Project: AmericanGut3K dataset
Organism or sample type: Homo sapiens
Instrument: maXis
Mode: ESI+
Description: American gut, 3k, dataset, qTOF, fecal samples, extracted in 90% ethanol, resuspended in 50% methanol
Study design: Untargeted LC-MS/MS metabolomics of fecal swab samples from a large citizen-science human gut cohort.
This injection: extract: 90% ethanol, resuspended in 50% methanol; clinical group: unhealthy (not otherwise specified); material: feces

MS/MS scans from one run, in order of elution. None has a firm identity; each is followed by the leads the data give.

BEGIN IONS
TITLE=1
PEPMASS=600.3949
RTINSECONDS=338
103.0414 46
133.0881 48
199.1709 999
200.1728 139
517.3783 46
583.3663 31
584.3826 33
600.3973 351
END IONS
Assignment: Tentative composition C28H58NO12+. This scan alone may not settle the call.

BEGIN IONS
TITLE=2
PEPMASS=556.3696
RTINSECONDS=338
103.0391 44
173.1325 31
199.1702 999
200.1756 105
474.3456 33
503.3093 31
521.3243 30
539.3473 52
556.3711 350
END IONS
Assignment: Tentative composition C26H54NO11+. This scan alone may not settle the call.

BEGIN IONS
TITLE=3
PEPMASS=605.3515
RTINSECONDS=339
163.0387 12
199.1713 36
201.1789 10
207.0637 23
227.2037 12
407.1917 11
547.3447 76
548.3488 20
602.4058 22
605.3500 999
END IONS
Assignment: Ion formula C28H54NaO12+; adduct and structure open. This scan alone may not settle the call.

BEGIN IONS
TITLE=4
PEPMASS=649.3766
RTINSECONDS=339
199.1682 38 C12H23O2+
200.1709 24
201.1812 15
227.1791 17 C17H23+
287.2041 27
345.2075 17 C21H29O4+
569.3152 15
591.3683 89 C28H56NaO11+ (loss of C2H2O2)
592.3760 16
649.3769 999 precursor
END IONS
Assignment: Tentative composition C30H58NaO13+. This scan alone may not settle the call. Estimated probability 0.74.

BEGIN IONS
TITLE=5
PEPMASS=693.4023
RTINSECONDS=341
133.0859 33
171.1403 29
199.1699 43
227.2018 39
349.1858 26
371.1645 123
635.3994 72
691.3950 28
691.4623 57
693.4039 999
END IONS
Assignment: Tentative composition C32H62NaO14+. This ion alone may not settle the call.

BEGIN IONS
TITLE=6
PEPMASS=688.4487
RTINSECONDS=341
199.1694 999 C12H23O2+
200.1722 65
219.1255 30
363.1921 32
516.2549 33
605.4231 130
606.4236 71 C31H60NO10+ (loss of CH6O4)
644.8934 34
685.4083 54
688.4463 415 precursor
END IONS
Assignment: Tentative composition C32H66NO14+. This scan alone may not settle the call. Estimated probability 0.78.

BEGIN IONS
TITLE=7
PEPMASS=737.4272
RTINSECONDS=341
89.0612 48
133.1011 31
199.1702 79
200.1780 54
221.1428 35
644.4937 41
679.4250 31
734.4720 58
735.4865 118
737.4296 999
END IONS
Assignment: Tentative composition C34H66NaO15+. This ion alone may not settle the call.

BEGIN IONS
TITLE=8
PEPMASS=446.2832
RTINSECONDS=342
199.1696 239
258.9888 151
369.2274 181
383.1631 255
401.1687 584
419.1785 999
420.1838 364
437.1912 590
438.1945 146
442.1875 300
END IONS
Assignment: No formula scored well. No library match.
